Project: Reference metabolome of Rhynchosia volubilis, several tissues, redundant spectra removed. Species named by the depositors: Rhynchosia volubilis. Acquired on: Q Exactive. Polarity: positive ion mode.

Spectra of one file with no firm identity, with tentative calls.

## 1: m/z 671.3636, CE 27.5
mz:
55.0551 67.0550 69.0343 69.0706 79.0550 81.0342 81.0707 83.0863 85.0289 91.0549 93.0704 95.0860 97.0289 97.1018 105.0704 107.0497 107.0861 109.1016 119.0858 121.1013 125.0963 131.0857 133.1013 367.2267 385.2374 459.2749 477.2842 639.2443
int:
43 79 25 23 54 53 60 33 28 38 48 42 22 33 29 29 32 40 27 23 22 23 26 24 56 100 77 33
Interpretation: Fragments with one fitting formula: 133.1013 C10H13+, 131.0857 C10H11+, 125.0963 C8H13O+, 121.1013 C9H13+, 119.0858 C9H11+, 109.1016 C8H13+, 107.0861 C8H11+, 107.0497 C7H7O+, 105.0704 C8H9+, 97.1018 C7H13+, 97.0289 C5H5O2+, 95.0860 C7H11+, 93.0704 C7H9+, 85.0289 C4H5O2+. No formula scored well. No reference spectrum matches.

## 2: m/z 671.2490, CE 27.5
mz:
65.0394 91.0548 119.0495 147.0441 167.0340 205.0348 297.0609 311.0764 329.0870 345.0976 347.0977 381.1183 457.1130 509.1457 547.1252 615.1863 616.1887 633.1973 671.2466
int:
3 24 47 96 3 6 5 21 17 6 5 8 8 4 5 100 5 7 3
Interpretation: Losses from the precursor: C4H8 to 615.1863. Formula candidates: C38H39O11+, score 0.70. If right, neutral C38H38O11, [M+H]+. If C38H39O11+: fragment formulas: 615.1863 C34H31O11+, 547.1252 C29H23O11+, 509.1457 C27H25O10+, 457.1130 C23H21O10+, 381.1183 C18H21O9+, 347.0977 C14H19O10+, 345.0976 C18H17O7+, 329.0870 C14H17O9+, 311.0764 C14H15O8+, 297.0609 C13H13O8+, 205.0348 C7H9O7+, 147.0441 C9H7O2+, 119.0495 C8H7O+, 91.0548 C7H7+. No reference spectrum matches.

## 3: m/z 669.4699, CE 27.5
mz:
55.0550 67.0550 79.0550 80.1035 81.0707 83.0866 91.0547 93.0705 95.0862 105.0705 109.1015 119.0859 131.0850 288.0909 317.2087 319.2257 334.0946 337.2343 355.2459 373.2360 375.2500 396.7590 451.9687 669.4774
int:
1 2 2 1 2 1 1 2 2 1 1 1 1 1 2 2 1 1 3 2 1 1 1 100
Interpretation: Fragments with one fitting formula: 119.0859 C9H11+, 109.1015 C8H13+, 105.0705 C8H9+, 93.0705 C7H9+, 91.0547 C7H7+. No formula scored well. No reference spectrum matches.

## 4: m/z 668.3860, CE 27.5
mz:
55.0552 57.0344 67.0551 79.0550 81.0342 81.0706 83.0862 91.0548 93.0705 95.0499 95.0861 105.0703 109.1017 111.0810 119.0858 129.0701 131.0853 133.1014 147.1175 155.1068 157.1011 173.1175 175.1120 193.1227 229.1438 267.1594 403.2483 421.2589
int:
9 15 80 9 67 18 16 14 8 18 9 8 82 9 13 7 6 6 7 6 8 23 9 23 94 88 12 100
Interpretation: Likely formula C31H54O14 ([M+NH4]+, ion C31H58NO14+). Estimated probability 0.76.
Peak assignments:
  55.0552: C4H7+
  57.0344: C3H5O+
  67.0551: C5H7+
  79.0550: C6H7+
  81.0342: C5H5O+
  81.0706: C6H9+
  83.0862: C6H11+
  91.0548: C7H7+
  93.0705: C7H9+
  95.0499: C6H7O+
  95.0861: C7H11+
  105.0703: C8H9+
  109.1017: C8H13+
  111.0810: C7H11O+
  119.0858: C9H11+
  129.0701: C10H9+
  131.0853: C10H11+
  133.1014: C10H13+
  147.1175: C11H15+
  155.1068: C9H15O2+
  157.1011: C12H13+
  173.1175: C9H17O3+
  175.1120: C12H15O+
  193.1227: C12H17O2+
  229.1438: C12H21O4+
  267.1594: C15H23O4+

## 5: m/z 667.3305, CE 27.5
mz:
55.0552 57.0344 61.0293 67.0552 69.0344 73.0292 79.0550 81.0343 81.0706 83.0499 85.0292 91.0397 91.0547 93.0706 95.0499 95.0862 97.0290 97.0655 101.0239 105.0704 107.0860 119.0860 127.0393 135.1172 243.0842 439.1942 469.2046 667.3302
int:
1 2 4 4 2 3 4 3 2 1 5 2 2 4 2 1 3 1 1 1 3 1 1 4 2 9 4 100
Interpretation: Likely formula C32H52O13 ([M+Na]+, ion C32H52NaO13+). Estimated probability 0.79.
Peak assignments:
  55.0552: C4H7+
  57.0344: C3H5O+
  61.0293: C2H5O2+
  67.0552: C5H7+
  69.0344: C4H5O+
  73.0292: C3H5O2+
  79.0550: C6H7+
  81.0343: C5H5O+
  81.0706: C6H9+
  83.0499: C5H7O+
  85.0292: C4H5O2+
  91.0397: C3H7O3+
  91.0547: C7H7+
  93.0706: C7H9+
  95.0499: C6H7O+
  95.0862: C7H11+
  97.0290: C5H5O2+
  97.0655: C6H9O+
  101.0239: C4H5O3+
  105.0704: C8H9+
  107.0860: C8H11+
  119.0860: C9H11+
  127.0393: C6H7O3+
  135.1172: C10H15+
  243.0842: C9H16NaO6+
  439.1942: C20H32NaO9+
  469.2046: C21H34NaO10+
  667.3302: C32H52NaO13+ (precursor)

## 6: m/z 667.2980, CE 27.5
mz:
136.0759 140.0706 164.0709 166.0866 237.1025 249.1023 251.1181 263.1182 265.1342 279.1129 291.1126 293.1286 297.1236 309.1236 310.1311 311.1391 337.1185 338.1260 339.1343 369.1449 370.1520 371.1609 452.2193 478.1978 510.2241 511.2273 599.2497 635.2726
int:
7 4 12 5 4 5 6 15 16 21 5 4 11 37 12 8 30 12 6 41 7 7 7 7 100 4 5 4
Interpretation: Likely formula C34H42N4O10 ([M+H]+, ion C34H43N4O10+). Estimated probability 0.77.
Peak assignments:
  136.0759: C8H10NO+
  140.0706: C7H10NO2+
  164.0709: C9H10NO2+
  166.0866: C9H12NO2+
  237.1025: C15H13N2O+
  249.1023: C16H13N2O+
  251.1181: C16H15N2O+
  263.1182: C17H15N2O+
  265.1342: C17H17N2O+
  279.1129: C17H15N2O2+
  291.1126: C18H15N2O2+
  293.1286: C18H17N2O2+
  297.1236: C17H17N2O3+
  309.1236: C18H17N2O3+
  310.1311: C18H18N2O3+•
  311.1391: C18H19N2O3+
  337.1185: C19H17N2O4+
  338.1260: C19H18N2O4+•
  339.1343: C19H19N2O4+
  369.1449: C20H21N2O5+
  371.1609: C20H23N2O5+
  452.2193: C25H30N3O5+
  478.1978: C26H28N3O6+
  510.2241: C27H32N3O7+
  599.2497: C33H35N4O7+ (loss of CH8O3)
  635.2726: C33H39N4O9+ (loss of CH4O)

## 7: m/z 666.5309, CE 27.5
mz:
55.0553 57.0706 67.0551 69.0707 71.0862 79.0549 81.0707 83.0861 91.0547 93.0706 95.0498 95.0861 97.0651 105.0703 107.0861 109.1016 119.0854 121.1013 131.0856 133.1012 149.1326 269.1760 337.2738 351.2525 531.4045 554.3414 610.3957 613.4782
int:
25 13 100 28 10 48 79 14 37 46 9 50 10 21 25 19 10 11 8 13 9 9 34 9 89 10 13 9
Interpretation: Fragments with one fitting formula: 149.1326 C11H17+, 133.1012 C10H13+, 131.0856 C10H11+, 121.1013 C9H13+, 119.0854 C9H11+, 109.1016 C8H13+, 107.0861 C8H11+, 105.0703 C8H9+, 97.0651 C6H9O+, 95.0861 C7H11+, 91.0547 C7H7+, 83.0861 C6H11+. No formula scored well. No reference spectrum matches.

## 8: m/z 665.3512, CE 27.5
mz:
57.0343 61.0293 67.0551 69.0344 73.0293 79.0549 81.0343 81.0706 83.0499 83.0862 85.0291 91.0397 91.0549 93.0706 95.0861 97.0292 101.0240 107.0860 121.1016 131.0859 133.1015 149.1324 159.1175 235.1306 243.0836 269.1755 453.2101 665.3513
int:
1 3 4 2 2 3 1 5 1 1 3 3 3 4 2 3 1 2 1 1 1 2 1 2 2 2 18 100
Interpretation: Likely formula C33H54O12 ([M+Na]+, ion C33H54NaO12+). Estimated probability 0.78.
Peak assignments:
  57.0343: C3H5O+
  61.0293: C2H5O2+
  67.0551: C5H7+
  69.0344: C4H5O+
  73.0293: C3H5O2+
  79.0549: C6H7+
  81.0343: C5H5O+
  81.0706: C6H9+
  83.0499: C5H7O+
  83.0862: C6H11+
  85.0291: C4H5O2+
  91.0397: C3H7O3+
  91.0549: C7H7+
  93.0706: C7H9+
  95.0861: C7H11+
  97.0292: C5H5O2+
  101.0240: C4H5O3+
  107.0860: C8H11+
  121.1016: C9H13+
  131.0859: C10H11+
  133.1015: C10H13+
  149.1324: C11H17+
  159.1175: C12H15+
  235.1306: C12H20NaO3+
  243.0836: C9H16NaO6+
  269.1755: C15H25O4+
  453.2101: C21H34NaO9+
  665.3513: C33H54NaO12+ (precursor)

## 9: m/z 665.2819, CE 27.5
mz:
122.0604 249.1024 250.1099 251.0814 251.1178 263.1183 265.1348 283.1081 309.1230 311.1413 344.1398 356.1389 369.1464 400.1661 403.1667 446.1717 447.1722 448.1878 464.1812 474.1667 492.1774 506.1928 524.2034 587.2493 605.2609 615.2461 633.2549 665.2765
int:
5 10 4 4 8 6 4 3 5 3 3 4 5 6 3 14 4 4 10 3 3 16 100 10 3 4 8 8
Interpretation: Likely formula C34H40N4O10 ([M+H]+, ion C34H41N4O10+). Estimated probability 0.74.
Peak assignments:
  122.0604: C7H8NO+
  249.1024: C16H13N2O+
  251.1178: C16H15N2O+
  263.1183: C17H15N2O+
  265.1348: C17H17N2O+
  309.1230: C18H17N2O3+
  400.1661: C24H22N3O3+
  446.1717: C25H24N3O5+
  464.1812: C25H26N3O6+
  506.1928: C27H28N3O7+
  524.2034: C27H30N3O8+
  587.2493: C32H35N4O7+ (loss of C2H6O3)
  615.2461: C33H35N4O8+ (loss of CH6O2)
  633.2549: C33H37N4O9+ (loss of CH4O)
  665.2765: C34H41N4O10+ (precursor)

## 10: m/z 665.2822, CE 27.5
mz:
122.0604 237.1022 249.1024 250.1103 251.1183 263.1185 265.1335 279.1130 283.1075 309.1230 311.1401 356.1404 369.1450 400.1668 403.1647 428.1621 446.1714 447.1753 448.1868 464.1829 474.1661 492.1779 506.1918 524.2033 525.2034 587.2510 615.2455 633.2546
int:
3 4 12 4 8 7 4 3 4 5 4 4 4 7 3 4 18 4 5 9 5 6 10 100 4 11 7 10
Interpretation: Likely formula C34H40N4O10 ([M+H]+, ion C34H41N4O10+). Estimated probability 0.74.
Peak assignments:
  237.1022: C15H13N2O+
  249.1024: C16H13N2O+
  251.1183: C16H15N2O+
  263.1185: C17H15N2O+
  283.1075: C16H15N2O3+
  309.1230: C18H17N2O3+
  400.1668: C24H22N3O3+
  446.1714: C25H24N3O5+
  448.1868: C25H26N3O5+
  464.1829: C25H26N3O6+
  474.1661: C26H24N3O6+
  492.1779: C26H26N3O7+
  506.1918: C27H28N3O7+
  524.2033: C27H30N3O8+
  587.2510: C32H35N4O7+ (loss of C2H6O3)
  615.2455: C33H35N4O8+ (loss of CH6O2)

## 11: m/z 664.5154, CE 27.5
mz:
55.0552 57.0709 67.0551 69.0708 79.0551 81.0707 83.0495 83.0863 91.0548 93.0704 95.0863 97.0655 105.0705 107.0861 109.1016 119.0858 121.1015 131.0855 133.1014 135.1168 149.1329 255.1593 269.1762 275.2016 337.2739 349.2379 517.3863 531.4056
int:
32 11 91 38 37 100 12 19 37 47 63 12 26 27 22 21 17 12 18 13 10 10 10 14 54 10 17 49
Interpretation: Best ion formula, uncertain: C39H70NO7+.
Peak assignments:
  55.0552: C4H7+
  57.0709: C4H9+
  67.0551: C5H7+
  69.0708: C5H9+
  79.0551: C6H7+
  81.0707: C6H9+
  83.0495: C5H7O+
  83.0863: C6H11+
  91.0548: C7H7+
  93.0704: C7H9+
  95.0863: C7H11+
  97.0655: C6H9O+
  105.0705: C8H9+
  107.0861: C8H11+
  109.1016: C8H13+
  119.0858: C9H11+
  121.1015: C9H13+
  131.0855: C10H11+
  133.1014: C10H13+
  135.1168: C10H15+
  149.1329: C11H17+
  255.1593: C14H23O4+
  275.2016: C18H27O2+
  337.2739: C21H37O3+
  349.2379: C21H33O4+
  531.4056: C33H55O5+

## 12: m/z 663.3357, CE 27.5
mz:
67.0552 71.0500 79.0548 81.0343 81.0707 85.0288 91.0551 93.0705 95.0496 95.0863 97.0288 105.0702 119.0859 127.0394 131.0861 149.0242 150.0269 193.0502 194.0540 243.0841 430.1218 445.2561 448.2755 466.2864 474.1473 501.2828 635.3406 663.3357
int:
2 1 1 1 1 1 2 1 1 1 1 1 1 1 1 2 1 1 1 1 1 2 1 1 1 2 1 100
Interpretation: Losses from the precursor: CO to 635.3406, C6H10O5 to 501.2828. Fragments with one fitting formula: 131.0861 C10H11+, 127.0394 C6H7O3+, 119.0859 C9H11+, 105.0702 C8H9+, 97.0288 C5H5O2+, 95.0496 C6H7O+, 93.0705 C7H9+, 85.0288 C4H5O2+, 79.0548 C6H7+. No formula scored well. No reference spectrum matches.

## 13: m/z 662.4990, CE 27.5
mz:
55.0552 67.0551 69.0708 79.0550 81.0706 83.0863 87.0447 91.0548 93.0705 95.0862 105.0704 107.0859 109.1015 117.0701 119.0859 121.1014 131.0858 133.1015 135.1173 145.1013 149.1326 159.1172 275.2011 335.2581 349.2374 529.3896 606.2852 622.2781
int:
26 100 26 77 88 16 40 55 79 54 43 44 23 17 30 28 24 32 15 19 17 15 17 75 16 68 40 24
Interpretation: Best ion formula, uncertain: C39H68NO7+. Estimated probability 0.59.
Peak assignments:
  55.0552: C4H7+
  67.0551: C5H7+
  69.0708: C5H9+
  79.0550: C6H7+
  81.0706: C6H9+
  83.0863: C6H11+
  87.0447: C4H7O2+
  91.0548: C7H7+
  93.0705: C7H9+
  95.0862: C7H11+
  105.0704: C8H9+
  107.0859: C8H11+
  109.1015: C8H13+
  117.0701: C9H9+
  119.0859: C9H11+
  121.1014: C9H13+
  131.0858: C10H11+
  133.1015: C10H13+
  135.1173: C10H15+
  145.1013: C11H13+
  149.1326: C11H17+
  159.1172: C12H15+
  275.2011: C18H27O2+
  335.2581: C21H35O3+
  349.2374: C21H33O4+
  529.3896: C33H53O5+

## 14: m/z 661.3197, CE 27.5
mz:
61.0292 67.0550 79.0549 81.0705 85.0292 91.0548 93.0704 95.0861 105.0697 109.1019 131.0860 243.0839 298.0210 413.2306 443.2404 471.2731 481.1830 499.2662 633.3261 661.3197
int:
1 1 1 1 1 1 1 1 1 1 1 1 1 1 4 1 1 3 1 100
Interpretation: Best ion formula, uncertain: C33H50NaO12+. Estimated probability 0.63.
Peak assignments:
  61.0292: C2H5O2+
  67.0550: C5H7+
  79.0549: C6H7+
  81.0705: C6H9+
  85.0292: C4H5O2+
  91.0548: C7H7+
  93.0704: C7H9+
  95.0861: C7H11+
  105.0697: C8H9+
  109.1019: C8H13+
  131.0860: C10H11+
  243.0839: C9H16NaO6+
  413.2306: C23H34NaO5+
  443.2404: C24H36NaO6+
  471.2731: C26H40NaO6+
  499.2662: C27H40NaO7+
  633.3261: C32H50NaO11+ (loss of CO)
  661.3197: C33H50NaO12+ (precursor)

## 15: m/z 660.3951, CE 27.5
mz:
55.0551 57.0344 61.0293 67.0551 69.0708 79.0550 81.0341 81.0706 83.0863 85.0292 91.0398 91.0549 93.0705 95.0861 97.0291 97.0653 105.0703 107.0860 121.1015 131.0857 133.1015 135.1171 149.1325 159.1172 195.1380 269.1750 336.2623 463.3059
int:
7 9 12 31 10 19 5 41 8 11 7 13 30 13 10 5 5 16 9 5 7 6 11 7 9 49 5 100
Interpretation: Likely formula C33H54O12 ([M+NH4]+, ion C33H58NO12+). Estimated probability 0.81.
Peak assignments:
  55.0551: C4H7+
  57.0344: C3H5O+
  61.0293: C2H5O2+
  67.0551: C5H7+
  69.0708: C5H9+
  79.0550: C6H7+
  81.0341: C5H5O+
  81.0706: C6H9+
  83.0863: C6H11+
  85.0292: C4H5O2+
  91.0398: C3H7O3+
  91.0549: C7H7+
  93.0705: C7H9+
  95.0861: C7H11+
  97.0291: C5H5O2+
  97.0653: C6H9O+
  105.0703: C8H9+
  107.0860: C8H11+
  121.1015: C9H13+
  131.0857: C10H11+
  133.1015: C10H13+
  135.1171: C10H15+
  149.1325: C11H17+
  159.1172: C12H15+
  195.1380: C12H19O2+
  269.1750: C15H25O4+
  463.3059: C27H43O6+

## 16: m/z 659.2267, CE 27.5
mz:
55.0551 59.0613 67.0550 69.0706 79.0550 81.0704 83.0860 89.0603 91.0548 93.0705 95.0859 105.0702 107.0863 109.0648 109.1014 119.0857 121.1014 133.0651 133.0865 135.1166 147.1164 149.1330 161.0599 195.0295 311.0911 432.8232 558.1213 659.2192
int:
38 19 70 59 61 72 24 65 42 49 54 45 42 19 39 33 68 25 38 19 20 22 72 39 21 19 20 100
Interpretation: Fragments with one fitting formula: 149.1330 C11H17+, 135.1166 C10H15+, 133.0865 C6H13O3+, 121.1014 C9H13+, 119.0857 C9H11+, 109.1014 C8H13+, 109.0648 C7H9O+, 105.0702 C8H9+, 95.0859 C7H11+, 93.0705 C7H9+, 91.0548 C7H7+, 89.0603 C4H9O2+, 83.0860 C6H11+, 81.0704 C6H9+. No formula scored well. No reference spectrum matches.

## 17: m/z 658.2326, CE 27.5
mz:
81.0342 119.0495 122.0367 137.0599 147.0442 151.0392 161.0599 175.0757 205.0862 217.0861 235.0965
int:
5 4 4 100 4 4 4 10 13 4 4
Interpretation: Best ion formula, uncertain: C33H40NO11S+. Estimated probability 0.58.
Peak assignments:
  81.0342: C5H5O+
  137.0599: C8H9O2+
  151.0392: C8H7O3+
  161.0599: C10H9O2+
  175.0757: C11H11O2+
  205.0862: C12H13O3+

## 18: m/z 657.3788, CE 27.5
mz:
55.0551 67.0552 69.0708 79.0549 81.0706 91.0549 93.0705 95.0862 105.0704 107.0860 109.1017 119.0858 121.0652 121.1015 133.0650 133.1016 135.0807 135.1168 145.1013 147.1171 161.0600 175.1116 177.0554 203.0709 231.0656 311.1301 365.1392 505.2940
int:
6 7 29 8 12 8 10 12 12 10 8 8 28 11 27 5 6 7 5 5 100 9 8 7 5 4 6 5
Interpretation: Formula candidates: C41H53O7+, score 0.79. If right, neutral C41H52O7, [M+H]+. If C41H53O7+: assigned ions: 365.1392 C22H21O5+, 231.0656 C13H11O4+, 203.0709 C12H11O3+, 177.0554 C10H9O3+, 175.1116 C12H15O+, 161.0600 C10H9O2+, 147.1171 C11H15+, 145.1013 C11H13+, 135.1168 C10H15+, 135.0807 C9H11O+, 133.1016 C10H13+, 133.0650 C9H9O+, 121.1015 C9H13+, 121.0652 C8H9O+, 119.0858 C9H11+, 109.1017 C8H13+, 107.0860 C8H11+, 105.0704 C8H9+, 95.0862 C7H11+, 93.0705 C7H9+, 91.0549 C7H7+, 81.0706 C6H9+, 79.0549 C6H7+, 69.0708 C5H9+, 67.0552 C5H7+, 55.0551 C4H7+. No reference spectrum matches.

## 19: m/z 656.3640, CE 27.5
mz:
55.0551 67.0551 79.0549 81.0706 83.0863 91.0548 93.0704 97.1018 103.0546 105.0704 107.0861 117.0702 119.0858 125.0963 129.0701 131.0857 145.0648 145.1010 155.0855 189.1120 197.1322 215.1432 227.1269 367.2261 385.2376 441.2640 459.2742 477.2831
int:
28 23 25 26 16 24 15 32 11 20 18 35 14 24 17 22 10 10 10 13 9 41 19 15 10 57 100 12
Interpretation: Likely formula C33H50O12 ([M+NH4]+, ion C33H54NO12+). Estimated probability 0.81.
Peak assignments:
  55.0551: C4H7+
  67.0551: C5H7+
  79.0549: C6H7+
  81.0706: C6H9+
  83.0863: C6H11+
  91.0548: C7H7+
  93.0704: C7H9+
  97.1018: C7H13+
  103.0546: C8H7+
  105.0704: C8H9+
  107.0861: C8H11+
  117.0702: C9H9+
  119.0858: C9H11+
  125.0963: C8H13O+
  129.0701: C10H9+
  131.0857: C10H11+
  145.0648: C10H9O+
  145.1010: C11H13+
  155.0855: C12H11+
  189.1120: C9H17O4+
  197.1322: C15H17+
  215.1432: C15H19O+
  385.2376: C24H33O4+
  459.2742: C27H39O6+
